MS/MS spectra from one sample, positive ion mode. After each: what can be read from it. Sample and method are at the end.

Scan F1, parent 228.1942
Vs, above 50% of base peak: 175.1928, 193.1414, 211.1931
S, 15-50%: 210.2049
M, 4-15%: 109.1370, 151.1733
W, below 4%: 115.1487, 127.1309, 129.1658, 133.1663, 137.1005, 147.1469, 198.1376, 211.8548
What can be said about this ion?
Ion formula probably C13H26NO2+. A better scan would help confirm this. Much of the strong signal is not assigned to this ion. tR 11.1 min.

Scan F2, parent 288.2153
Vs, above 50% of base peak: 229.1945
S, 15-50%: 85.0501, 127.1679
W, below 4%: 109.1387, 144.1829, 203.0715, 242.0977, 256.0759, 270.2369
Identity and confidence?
Ion formula probably C15H30NO4+. A better scan would help confirm this. Much of the strong signal is not assigned to this ion. tR 10.4 min.

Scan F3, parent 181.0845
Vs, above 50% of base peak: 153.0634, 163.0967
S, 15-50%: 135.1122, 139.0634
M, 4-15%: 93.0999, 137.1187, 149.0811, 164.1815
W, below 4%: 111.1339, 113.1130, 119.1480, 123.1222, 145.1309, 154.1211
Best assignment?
Ion formula probably C10H13O3+. A better scan would help confirm this. Much of the strong signal is not assigned to this ion. tR 11.1 min.

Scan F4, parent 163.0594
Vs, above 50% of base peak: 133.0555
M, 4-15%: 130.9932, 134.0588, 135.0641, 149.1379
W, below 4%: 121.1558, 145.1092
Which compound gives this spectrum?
Precursor loses CO to 135.0641. Ion formula probably C6H11O5+. A better scan would help confirm this. Much of the strong signal is not assigned to this ion. tR 10.6 min.

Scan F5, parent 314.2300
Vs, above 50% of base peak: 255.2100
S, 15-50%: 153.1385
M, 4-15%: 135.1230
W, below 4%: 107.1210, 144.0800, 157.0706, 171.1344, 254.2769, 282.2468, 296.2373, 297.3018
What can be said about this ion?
Ion formula probably C17H32NO4+. A better scan would help confirm this. Much of the strong signal is not assigned to this ion. tR 10.7 min.

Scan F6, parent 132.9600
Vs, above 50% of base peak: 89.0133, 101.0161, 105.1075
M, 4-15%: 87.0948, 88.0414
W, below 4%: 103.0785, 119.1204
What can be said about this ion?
Likely inorganic or metal-containing ion. A better scan would help confirm this. tR 10.8 min.

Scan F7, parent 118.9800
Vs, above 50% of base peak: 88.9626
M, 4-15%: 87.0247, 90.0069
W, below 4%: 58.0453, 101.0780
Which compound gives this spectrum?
Likely inorganic or metal-containing ion. A better scan would help confirm this. tR 10.7 min.

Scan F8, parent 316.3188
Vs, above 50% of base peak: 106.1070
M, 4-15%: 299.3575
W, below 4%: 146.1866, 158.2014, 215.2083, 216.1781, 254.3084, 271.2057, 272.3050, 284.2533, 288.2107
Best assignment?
Ion formula probably C19H42NO2+. A better scan would help confirm this. Much of the strong signal is not assigned to this ion. tR 11.1 min.

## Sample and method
Mass spectrometer: LTQ Orbitrap Velos (Thermo Scientific)
Run type: pooled QC
Project: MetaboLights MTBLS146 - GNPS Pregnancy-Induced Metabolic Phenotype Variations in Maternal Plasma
